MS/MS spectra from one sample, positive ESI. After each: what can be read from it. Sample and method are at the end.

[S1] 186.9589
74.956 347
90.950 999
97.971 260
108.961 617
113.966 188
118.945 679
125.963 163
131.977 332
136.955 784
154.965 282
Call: Reads as inorganic or metal-containing ion. Elutes at 13 s.

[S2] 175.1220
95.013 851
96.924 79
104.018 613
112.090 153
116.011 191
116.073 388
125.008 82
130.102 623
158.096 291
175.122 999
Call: Mass differences fit NH3 to 158.096, CH3NO to 130.102. Elutes at 23 s.

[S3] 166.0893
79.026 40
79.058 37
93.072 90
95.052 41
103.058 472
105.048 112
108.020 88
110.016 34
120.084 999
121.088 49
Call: Formula candidates: C6H16NO2S+, score 0.15. Mass differences fit CH2O2 to 120.084. Elutes at 23 s.

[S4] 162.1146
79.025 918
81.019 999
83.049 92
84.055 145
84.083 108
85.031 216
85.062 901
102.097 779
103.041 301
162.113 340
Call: Ion formula C7H16NO3+; adduct and structure open. This scan alone may not settle the call. Some main peaks are unassigned, so the spectrum may be mixed. Elutes at 29 s.

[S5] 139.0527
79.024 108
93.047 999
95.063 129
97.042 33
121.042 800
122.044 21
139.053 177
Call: Formula candidates: C4H12O3P+, score 0.63. If right, neutral C4H11O3P, [M+H]+. Mass differences fit H2O to 121.042, CO2 to 95.063, CH2O2 to 93.047. Elutes at 31 s.

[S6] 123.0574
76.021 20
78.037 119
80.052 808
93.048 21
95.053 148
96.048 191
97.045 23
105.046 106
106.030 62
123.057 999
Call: Mass differences fit H2O to 105.046, HNCO to 80.052, CH3NO to 78.037. Elutes at 34 s.

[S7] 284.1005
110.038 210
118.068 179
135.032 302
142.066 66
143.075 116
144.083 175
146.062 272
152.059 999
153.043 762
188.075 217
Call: [M+H]+ of C10H13N5O5; a weak lead is Guanosine, Nc1nc2c(ncn2C2OC(CO)C(O)C2O)c(=O)[nH]1 or something close to it. Elutes at 41 s.

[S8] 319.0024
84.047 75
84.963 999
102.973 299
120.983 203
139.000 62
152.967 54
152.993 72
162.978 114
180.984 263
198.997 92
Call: Reads as inorganic or metal-containing ion. This scan alone may not settle the call. Elutes at 50 s.

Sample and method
Mass spectrometer: maXis
Run details: method: aqueous extract; run type: pooled QC
Title: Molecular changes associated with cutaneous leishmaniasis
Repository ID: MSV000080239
